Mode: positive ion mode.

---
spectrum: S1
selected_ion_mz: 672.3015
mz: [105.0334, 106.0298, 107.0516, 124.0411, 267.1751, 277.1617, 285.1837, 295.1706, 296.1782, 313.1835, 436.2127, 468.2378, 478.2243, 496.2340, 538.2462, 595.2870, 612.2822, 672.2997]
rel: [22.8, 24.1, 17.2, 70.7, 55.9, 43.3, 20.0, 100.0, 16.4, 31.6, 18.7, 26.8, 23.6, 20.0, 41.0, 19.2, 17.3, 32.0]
ion: ["C7H5O+", "C6H4NO+", null, null, "C19H23O+", "C13H25O6+", "C19H25O2+", "C20H23O2+", null, "C13H29O8+", null, null, null, null, "C30H36NO8+", "C34H43O9+ (CH3NO3 lost)", "C33H42NO10+ (C2H4O2 lost)", "C35H46NO12+ (precursor)"]
Result: Likely formula C35H45NO12 ([M+H]+, ion C35H46NO12+). tR 327 s.

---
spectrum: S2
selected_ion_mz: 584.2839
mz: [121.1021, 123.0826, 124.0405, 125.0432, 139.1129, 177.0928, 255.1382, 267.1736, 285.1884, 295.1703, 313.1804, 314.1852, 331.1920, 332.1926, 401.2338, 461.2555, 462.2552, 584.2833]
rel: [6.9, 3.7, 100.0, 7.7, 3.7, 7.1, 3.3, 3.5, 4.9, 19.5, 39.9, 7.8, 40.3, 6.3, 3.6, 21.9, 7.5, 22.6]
ion: ["C9H13+", null, "C6H6NO2+", null, null, null, null, null, null, "C20H23O2+", "C20H25O3+", null, null, null, null, "C26H37O7+", null, "C32H42NO9+ (precursor)"]
Result: [M+H]+ of C32H41NO9; a weak lead is CC(=O)OC(CC1=CC(=O)OC1)C1(C)C2CCC=C(C)C2(C)C(OC(=O)c2cccnc2)C(OC(=O)C(C)C)C1(C)O or something close to it. Likely class: Prenol lipids. tR 324 s.
Candidates for C32H41NO9 [M+H]+, with the chance of each: CC(=O)OC(CC1=CC(=O)OC1)C1(C)C2CCC=C(C)C2(C)C(OC(=O)c2cccnc2)C(OC(=O)C(C)C)C1(C)O 0.22 | not listed 0.78

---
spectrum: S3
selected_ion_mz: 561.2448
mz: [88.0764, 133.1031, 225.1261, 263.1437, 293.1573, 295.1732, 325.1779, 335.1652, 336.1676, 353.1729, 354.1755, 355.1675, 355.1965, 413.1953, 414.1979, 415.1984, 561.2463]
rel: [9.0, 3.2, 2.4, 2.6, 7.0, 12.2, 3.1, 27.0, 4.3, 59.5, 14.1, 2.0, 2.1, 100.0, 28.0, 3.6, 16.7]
ion: [null, null, null, null, "C13H25O7+", "C13H27O7+", null, null, null, null, null, null, null, null, null, null, "C31H38NaO8+ (precursor)"]
Result: Tentative composition C31H38NaO8+. tR 336 s.

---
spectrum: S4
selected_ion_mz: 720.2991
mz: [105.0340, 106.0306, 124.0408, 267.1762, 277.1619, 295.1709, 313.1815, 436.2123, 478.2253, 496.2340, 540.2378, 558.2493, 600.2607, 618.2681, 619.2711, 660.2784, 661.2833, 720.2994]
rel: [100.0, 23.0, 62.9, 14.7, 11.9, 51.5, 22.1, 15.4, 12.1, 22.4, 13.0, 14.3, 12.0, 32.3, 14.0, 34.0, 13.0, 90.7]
ion: ["C7H5O+", null, "C6H6NO2+", "C19H23O+", "C13H25O6+", "C20H23O2+", null, null, null, null, "C33H34NO6+", "C33H36NO7+", "C35H38NO8+", "C35H40NO9+", null, "C37H42NO10+ (C2H4O2 lost)", null, "C39H46NO12+ (precursor)"]
Result: Likely formula C39H45NO12 ([M+H]+, ion C39H46NO12+). tR 319 s.

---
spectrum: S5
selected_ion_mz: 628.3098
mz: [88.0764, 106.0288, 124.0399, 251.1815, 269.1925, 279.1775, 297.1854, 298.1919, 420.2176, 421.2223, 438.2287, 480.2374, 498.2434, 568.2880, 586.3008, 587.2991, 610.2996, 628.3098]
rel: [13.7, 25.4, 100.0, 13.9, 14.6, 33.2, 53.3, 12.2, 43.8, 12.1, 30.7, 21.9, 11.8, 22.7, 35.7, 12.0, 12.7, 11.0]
ion: ["C4H10NO+", "C6H4NO+", "C6H6NO2+", "C19H23+", "C19H25O+", "C13H27O6+", "C20H25O2+", null, null, null, null, "C28H34NO6+", "C28H36NO7+", "C32H42NO8+ (C2H4O2 lost)", "C32H44NO9+ (C2H2O lost)", null, "C34H44NO9+ (H2O lost)", "C34H46NO10+ (precursor)"]
Result: [M+H]+ of C34H45NO10; a weak lead is C=C1CC(OC(C)=O)C(OC(=O)c2cccnc2)C(C)(C)C=CC(C)C(=O)C2(OC(C)=O)CC(C)C(OC(=O)C(C)C)C2C1O or something close to it. tR 337 s.

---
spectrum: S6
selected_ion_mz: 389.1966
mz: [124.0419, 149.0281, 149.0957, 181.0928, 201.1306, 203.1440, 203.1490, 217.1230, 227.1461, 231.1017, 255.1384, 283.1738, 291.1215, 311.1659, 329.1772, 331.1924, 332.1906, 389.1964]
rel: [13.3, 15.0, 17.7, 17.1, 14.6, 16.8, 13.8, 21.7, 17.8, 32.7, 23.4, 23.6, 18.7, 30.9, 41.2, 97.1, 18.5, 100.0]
ion: [null, null, "C10H13O+", null, null, "C14H19O+", null, "C14H17O2+", null, "C14H15O3+", "C17H19O2+", null, "C16H19O5+ (C6H10O lost)", "C20H23O3+ (C2H6O3 lost)", "C20H25O4+ (C2H4O2 lost)", "C20H27O4+ (C2H2O2 lost)", null, "C22H29O6+ (precursor)"]
Result: Tentative composition C22H29O6+. tR 328 s.

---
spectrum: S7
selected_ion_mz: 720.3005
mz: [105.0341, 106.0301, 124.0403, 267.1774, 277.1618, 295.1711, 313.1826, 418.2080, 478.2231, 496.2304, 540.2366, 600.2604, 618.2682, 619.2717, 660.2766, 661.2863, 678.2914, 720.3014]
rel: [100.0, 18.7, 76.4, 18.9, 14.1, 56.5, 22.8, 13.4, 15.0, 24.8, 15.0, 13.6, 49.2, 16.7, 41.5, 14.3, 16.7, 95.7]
ion: ["C7H5O+", "C6H4NO+", "C6H6NO2+", "C12H27O6+", "C13H25O6+", null, null, "C19H32NO9+", null, "C28H34NO7+", "C33H34NO6+", "C35H38NO8+", "C35H40NO9+", null, "C37H42NO10+ (C2H4O2 lost)", null, "C37H44NO11+ (C2H2O lost)", "C39H46NO12+ (precursor)"]
Result: Likely formula C39H45NO12 ([M+H]+, ion C39H46NO12+). tR 318 s.

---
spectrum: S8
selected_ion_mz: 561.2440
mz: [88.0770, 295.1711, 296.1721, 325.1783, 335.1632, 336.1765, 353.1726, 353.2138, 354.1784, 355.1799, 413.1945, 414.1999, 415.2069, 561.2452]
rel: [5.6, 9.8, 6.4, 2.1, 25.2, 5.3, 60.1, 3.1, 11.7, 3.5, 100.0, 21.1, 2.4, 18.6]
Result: Tentative composition C31H38NaO8+. tR 338 s.

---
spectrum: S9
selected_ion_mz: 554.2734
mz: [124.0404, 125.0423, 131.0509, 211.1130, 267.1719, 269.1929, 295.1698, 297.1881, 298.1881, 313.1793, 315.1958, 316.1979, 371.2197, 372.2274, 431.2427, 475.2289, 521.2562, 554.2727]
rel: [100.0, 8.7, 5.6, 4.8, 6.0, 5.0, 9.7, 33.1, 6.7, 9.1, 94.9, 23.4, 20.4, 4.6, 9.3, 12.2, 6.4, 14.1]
ion: ["C6H6NO2+", null, null, "C15H15O+", "C19H23O+", null, "C20H23O2+", "C13H29O7+", "C12H28NO7+", "C20H25O3+", "C20H27O3+", null, "C23H31O4+", null, "C25H35O6+", "C26H35O8+ (C5H5N lost)", null, "C31H40NO8+ (precursor)"]
Result: Tentative composition C31H40NO8+. tR 331 s.

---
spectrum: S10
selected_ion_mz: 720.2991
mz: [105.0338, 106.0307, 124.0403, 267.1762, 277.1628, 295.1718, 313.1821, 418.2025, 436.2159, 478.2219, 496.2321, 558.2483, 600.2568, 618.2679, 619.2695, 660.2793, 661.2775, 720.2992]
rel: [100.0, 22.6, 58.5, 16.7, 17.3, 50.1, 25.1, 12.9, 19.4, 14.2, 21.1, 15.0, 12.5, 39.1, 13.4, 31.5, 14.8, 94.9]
ion: ["C7H5O+", null, "C6H6NO2+", "C19H23O+", "C13H25O6+", null, null, null, null, null, null, "C33H36NO7+", "C35H38NO8+", "C35H40NO9+", null, "C37H42NO10+ (C2H4O2 lost)", null, "C39H46NO12+ (precursor)"]
Result: Likely formula C39H45NO12 ([M+H]+, ion C39H46NO12+). tR 319 s.

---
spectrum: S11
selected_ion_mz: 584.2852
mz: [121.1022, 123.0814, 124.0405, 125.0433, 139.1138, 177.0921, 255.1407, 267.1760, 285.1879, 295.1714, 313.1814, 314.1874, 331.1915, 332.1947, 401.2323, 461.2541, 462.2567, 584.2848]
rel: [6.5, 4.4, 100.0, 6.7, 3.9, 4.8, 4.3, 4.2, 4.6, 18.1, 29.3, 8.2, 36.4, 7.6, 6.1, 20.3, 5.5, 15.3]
ion: ["C9H13+", "C8H11O+", "C6H6NO2+", null, null, "C11H13O2+", "C10H23O7+", "C19H23O+", null, null, null, null, "C20H27O4+", null, "C24H33O5+", "C26H37O7+", null, "C32H42NO9+ (precursor)"]
Result: [M+H]+ of C32H41NO9; a weak lead is CC(=O)OC(CC1=CC(=O)OC1)C1(C)C2CCC=C(C)C2(C)C(OC(=O)c2cccnc2)C(OC(=O)C(C)C)C1(C)O or something close to it. Likely class: Prenol lipids. tR 328 s.
Candidates for C32H41NO9 [M+H]+, with the chance of each: CC(=O)OC(CC1=CC(=O)OC1)C1(C)C2CCC=C(C)C2(C)C(OC(=O)c2cccnc2)C(OC(=O)C(C)C)C1(C)O 0.22 | not listed 0.78

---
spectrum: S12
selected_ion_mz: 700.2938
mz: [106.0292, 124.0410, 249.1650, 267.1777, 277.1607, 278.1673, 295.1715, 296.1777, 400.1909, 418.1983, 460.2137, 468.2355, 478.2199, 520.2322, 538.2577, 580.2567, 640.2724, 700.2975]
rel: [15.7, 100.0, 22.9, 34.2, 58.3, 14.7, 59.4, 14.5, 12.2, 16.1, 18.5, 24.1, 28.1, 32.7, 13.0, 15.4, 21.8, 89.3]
ion: ["C6H4NO+", null, "C19H21+", "C12H27O6+", null, null, null, null, "C26H26NO3+", "C26H28NO4+", null, "C27H34NO6+", "C28H32NO6+", "C30H34NO7+", null, "C32H38NO9+", "C34H42NO11+ (C2H4O2 lost)", "C36H46NO13+ (precursor)"]
Result: Tentative composition C36H46NO13+. tR 329 s.

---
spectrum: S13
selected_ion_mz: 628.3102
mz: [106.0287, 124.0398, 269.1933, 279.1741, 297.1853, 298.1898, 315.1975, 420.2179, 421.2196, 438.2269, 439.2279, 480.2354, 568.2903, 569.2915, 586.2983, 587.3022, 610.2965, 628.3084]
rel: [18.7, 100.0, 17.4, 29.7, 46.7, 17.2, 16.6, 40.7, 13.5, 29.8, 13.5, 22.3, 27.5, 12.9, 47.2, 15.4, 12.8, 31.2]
ion: ["C6H4NO+", "C6H6NO2+", null, "C20H23O+", "C20H25O2+", null, null, null, null, "C26H32NO5+", null, "C28H34NO6+", "C32H42NO8+ (C2H4O2 lost)", null, "C32H44NO9+ (C2H2O lost)", null, "C34H44NO9+ (H2O lost)", "C34H46NO10+ (precursor)"]
Result: [M+H]+ of C34H45NO10; a weak lead is C=C1CC(OC(C)=O)C(OC(=O)c2cccnc2)C(C)(C)C=CC(C)C(=O)C2(OC(C)=O)CC(C)C(OC(=O)C(C)C)C2C1O or something close to it. tR 321 s.

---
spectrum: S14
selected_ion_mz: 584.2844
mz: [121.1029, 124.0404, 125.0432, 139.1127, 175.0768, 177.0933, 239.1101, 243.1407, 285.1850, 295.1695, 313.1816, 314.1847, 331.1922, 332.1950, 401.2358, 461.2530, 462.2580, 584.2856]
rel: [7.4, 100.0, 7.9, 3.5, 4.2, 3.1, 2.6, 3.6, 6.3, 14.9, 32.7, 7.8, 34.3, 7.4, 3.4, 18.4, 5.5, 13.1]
ion: [null, "C6H6NO2+", null, null, "C11H11O2+", null, null, null, "C19H25O2+", "C20H23O2+", null, null, null, null, null, "C26H37O7+", null, "C32H42NO9+ (precursor)"]
Result: [M+H]+ of C32H41NO9; a weak lead is CC(=O)OC(CC1=CC(=O)OC1)C1(C)C2CCC=C(C)C2(C)C(OC(=O)c2cccnc2)C(OC(=O)C(C)C)C1(C)O or something close to it. Likely class: Prenol lipids. tR 327 s.
Candidates for C32H41NO9 [M+H]+, with the chance of each: CC(=O)OC(CC1=CC(=O)OC1)C1(C)C2CCC=C(C)C2(C)C(OC(=O)c2cccnc2)C(OC(=O)C(C)C)C1(C)O 0.22 | not listed 0.78

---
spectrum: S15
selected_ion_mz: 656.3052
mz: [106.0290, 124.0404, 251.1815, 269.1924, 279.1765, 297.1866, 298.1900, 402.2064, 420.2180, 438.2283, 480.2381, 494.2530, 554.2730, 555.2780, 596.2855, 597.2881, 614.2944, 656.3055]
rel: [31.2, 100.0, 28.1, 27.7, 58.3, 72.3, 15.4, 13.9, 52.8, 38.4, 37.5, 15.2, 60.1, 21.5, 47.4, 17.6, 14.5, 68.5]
ion: ["C6H4NO+", "C6H6NO2+", "C19H23+", "C19H25O+", null, null, null, "C26H28NO3+", null, null, null, "C29H36NO6+", "C31H40NO8+", null, "C33H42NO9+ (C2H4O2 lost)", null, "C33H44NO10+ (C2H2O lost)", "C35H46NO11+ (precursor)"]
Result: Likely formula C35H45NO11 ([M+H]+, ion C35H46NO11+). tR 338 s.
Candidates for C35H45NO11 [M+H]+, with the chance of each: C=C1CC(OC(C)=O)C(OC(=O)c2cccnc2)C(C)(C)C=CC(C)C(=O)C2(OC(C)=O)CC(C)C(OC(=O)CC)C2C1OC(C)=O 0.36 | not listed 0.64

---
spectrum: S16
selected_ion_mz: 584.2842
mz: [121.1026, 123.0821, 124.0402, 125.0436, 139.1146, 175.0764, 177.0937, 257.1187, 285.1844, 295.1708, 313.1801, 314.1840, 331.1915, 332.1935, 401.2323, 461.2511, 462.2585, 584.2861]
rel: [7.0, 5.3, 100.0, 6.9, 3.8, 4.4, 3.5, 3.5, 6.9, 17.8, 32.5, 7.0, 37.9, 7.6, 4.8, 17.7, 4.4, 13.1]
ion: ["C9H13+", "C8H11O+", "C6H6NO2+", null, null, "C11H11O2+", null, null, "C19H25O2+", "C20H23O2+", "C20H25O3+", null, "C20H27O4+", null, "C24H33O5+", "C26H37O7+", "C29H36NO4+", "C32H42NO9+ (precursor)"]
Result: [M+H]+ of C32H41NO9; a weak lead is CC(=O)OC(CC1=CC(=O)OC1)C1(C)C2CCC=C(C)C2(C)C(OC(=O)c2cccnc2)C(OC(=O)C(C)C)C1(C)O or something close to it. Likely class: Prenol lipids. tR 326 s.
Candidates for C32H41NO9 [M+H]+, with the chance of each: CC(=O)OC(CC1=CC(=O)OC1)C1(C)C2CCC=C(C)C2(C)C(OC(=O)c2cccnc2)C(OC(=O)C(C)C)C1(C)O 0.22 | not listed 0.78

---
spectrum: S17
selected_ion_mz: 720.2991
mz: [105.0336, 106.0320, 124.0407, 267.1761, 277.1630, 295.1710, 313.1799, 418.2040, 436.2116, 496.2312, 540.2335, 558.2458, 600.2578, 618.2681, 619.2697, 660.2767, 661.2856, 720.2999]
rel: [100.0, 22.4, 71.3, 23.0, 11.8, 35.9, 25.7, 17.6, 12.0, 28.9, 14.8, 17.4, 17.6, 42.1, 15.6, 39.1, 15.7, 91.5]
ion: ["C7H5O+", null, "C6H6NO2+", "C19H23O+", "C13H25O6+", null, "C20H25O3+", null, null, "C28H34NO7+", "C33H34NO6+", "C33H36NO7+", "C35H38NO8+", "C35H40NO9+", null, "C37H42NO10+ (C2H4O2 lost)", null, "C39H46NO12+ (precursor)"]
Result: Likely formula C39H45NO12 ([M+H]+, ion C39H46NO12+). tR 320 s.

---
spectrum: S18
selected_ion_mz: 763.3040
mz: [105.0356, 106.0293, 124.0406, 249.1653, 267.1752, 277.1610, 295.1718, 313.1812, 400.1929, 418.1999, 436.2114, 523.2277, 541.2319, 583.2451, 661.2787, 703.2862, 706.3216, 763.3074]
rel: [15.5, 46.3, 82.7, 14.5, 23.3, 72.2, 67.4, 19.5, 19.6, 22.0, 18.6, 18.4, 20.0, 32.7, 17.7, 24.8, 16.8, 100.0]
ion: [null, "C6H4NO+", "C6H6NO2+", "C19H21+", "C19H23O+", null, null, "C20H25O3+", null, "C26H28NO4+", "C26H30NO5+", null, null, null, null, "C38H43N2O11+ (C2H4O2 lost)", null, "C40H47N2O13+ (precursor)"]
Result: Tentative composition C40H47N2O13+. tR 333 s.

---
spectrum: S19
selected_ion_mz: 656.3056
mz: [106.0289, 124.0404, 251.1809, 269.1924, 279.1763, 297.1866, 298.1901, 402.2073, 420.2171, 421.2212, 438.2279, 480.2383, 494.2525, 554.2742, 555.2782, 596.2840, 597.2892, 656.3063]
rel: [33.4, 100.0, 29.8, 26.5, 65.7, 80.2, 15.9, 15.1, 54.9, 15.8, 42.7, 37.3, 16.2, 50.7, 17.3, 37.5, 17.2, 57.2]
ion: ["C6H4NO+", "C6H6NO2+", "C19H23+", "C19H25O+", null, "C20H25O2+", null, null, null, null, null, null, "C29H36NO6+", "C31H40NO8+", null, "C33H42NO9+ (C2H4O2 lost)", null, "C35H46NO11+ (precursor)"]
Result: Likely formula C35H45NO11 ([M+H]+, ion C35H46NO11+). tR 341 s.
Candidates for C35H45NO11 [M+H]+, with the chance of each: C=C1CC(OC(C)=O)C(OC(=O)c2cccnc2)C(C)(C)C=CC(C)C(=O)C2(OC(C)=O)CC(C)C(OC(=O)CC)C2C1OC(C)=O 0.36 | not listed 0.64

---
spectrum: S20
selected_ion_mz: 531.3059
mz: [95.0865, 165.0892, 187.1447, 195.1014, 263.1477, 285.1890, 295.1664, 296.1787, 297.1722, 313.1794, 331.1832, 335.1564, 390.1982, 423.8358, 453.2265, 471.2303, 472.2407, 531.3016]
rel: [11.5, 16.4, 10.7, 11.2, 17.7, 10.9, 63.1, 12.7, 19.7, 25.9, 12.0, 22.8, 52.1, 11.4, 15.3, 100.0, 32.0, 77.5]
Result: Fragments with one fitting formula: 95.0865 C7H11+. Formula: undetermined. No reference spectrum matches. tR 336 s.

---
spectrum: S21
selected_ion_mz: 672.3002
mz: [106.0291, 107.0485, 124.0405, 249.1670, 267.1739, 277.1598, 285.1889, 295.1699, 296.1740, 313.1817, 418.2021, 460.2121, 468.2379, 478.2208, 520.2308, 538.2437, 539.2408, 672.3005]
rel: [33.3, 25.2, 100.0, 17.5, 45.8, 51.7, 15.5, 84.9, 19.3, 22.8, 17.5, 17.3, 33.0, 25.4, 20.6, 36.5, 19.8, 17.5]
ion: ["C6H4NO+", "C7H7O+", "C6H6NO2+", "C12H25O5+", "C19H23O+", "C20H21O+", null, "C20H23O2+", null, null, null, null, null, "C28H32NO6+", "C30H34NO7+", "C30H36NO8+", "C34H35O6+", "C35H46NO12+ (precursor)"]
Result: Likely formula C35H45NO12 ([M+H]+, ion C35H46NO12+). tR 336 s.

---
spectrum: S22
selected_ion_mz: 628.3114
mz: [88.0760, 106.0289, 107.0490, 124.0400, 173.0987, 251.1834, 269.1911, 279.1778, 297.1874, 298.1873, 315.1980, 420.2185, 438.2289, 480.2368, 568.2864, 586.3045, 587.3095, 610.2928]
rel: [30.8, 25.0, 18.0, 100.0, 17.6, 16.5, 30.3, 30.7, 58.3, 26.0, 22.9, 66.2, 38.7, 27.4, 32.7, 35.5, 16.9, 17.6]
ion: ["C4H10NO+", "C6H4NO+", "C7H7O+", "C6H6NO2+", null, "C12H27O5+", "C19H25O+", "C13H27O6+", null, "C12H28NO7+", null, null, null, "C28H34NO6+", "C32H42NO8+ (C2H4O2 lost)", "C32H44NO9+ (C2H2O lost)", null, "C34H44NO9+ (H2O lost)"]
Result: [M+H]+ of C34H45NO10; a weak lead is C=C1CC(OC(C)=O)C(OC(=O)c2cccnc2)C(C)(C)C=CC(C)C(=O)C2(OC(C)=O)CC(C)C(OC(=O)C(C)C)C2C1O or something close to it. tR 339 s.

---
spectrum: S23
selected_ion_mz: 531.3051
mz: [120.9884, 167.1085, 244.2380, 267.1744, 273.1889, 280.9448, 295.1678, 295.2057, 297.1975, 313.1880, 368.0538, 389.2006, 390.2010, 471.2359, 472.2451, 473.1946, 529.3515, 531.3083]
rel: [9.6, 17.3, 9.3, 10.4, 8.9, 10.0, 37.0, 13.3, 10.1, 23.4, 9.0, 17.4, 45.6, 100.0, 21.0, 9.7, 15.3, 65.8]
ion: [null, null, null, "C19H23O+", null, null, null, "C21H27O+", "C19H25N2O+", null, null, null, null, "C27H35O7+ (C2H8N2 lost)", null, null, null, "C29H43N2O7+ (precursor)"]
Result: Tentative composition C29H43N2O7+. Another ion of the same compound would help confirm this. tR 337 s.

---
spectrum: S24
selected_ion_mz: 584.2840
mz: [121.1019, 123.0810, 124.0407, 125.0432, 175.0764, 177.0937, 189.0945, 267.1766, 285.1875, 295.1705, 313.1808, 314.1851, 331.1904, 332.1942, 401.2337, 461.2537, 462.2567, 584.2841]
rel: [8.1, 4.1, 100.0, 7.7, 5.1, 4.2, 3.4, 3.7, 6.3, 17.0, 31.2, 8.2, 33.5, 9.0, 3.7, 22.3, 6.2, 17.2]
ion: ["C9H13+", "C8H11O+", "C6H6NO2+", null, "C11H11O2+", null, null, null, "C19H25O2+", "C20H23O2+", "C20H25O3+", null, "C20H27O4+", null, null, "C26H37O7+", null, "C32H42NO9+ (precursor)"]
Result: [M+H]+ of C32H41NO9; a weak lead is CC(=O)OC(CC1=CC(=O)OC1)C1(C)C2CCC=C(C)C2(C)C(OC(=O)c2cccnc2)C(OC(=O)C(C)C)C1(C)O or something close to it. Likely class: Prenol lipids. tR 332 s.
Candidates for C32H41NO9 [M+H]+, with the chance of each: CC(=O)OC(CC1=CC(=O)OC1)C1(C)C2CCC=C(C)C2(C)C(OC(=O)c2cccnc2)C(OC(=O)C(C)C)C1(C)O 0.22 | not listed 0.78

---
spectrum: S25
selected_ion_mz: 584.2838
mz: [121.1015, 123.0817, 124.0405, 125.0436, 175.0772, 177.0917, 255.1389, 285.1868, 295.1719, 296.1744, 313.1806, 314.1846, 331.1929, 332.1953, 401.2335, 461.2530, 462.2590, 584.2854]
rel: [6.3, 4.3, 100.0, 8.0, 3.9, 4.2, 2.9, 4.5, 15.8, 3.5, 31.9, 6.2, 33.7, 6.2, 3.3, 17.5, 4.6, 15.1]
ion: ["C9H13+", "C8H11O+", "C6H6NO2+", null, null, "C11H13O2+", null, "C19H25O2+", null, null, "C20H25O3+", null, null, null, null, "C26H37O7+", null, "C32H42NO9+ (precursor)"]
Result: [M+H]+ of C32H41NO9; a weak lead is CC(=O)OC(CC1=CC(=O)OC1)C1(C)C2CCC=C(C)C2(C)C(OC(=O)c2cccnc2)C(OC(=O)C(C)C)C1(C)O or something close to it. Likely class: Prenol lipids. tR 333 s.
Candidates for C32H41NO9 [M+H]+, with the chance of each: CC(=O)OC(CC1=CC(=O)OC1)C1(C)C2CCC=C(C)C2(C)C(OC(=O)c2cccnc2)C(OC(=O)C(C)C)C1(C)O 0.22 | not listed 0.78

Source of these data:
Mass spectrometer: Maxis II q-TOF
Preparation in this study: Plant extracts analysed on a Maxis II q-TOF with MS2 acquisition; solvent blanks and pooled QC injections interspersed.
Run details: run type: pooled QC
Study: Various plant parts
Tags: Euphorbia, LC-MS
MassIVE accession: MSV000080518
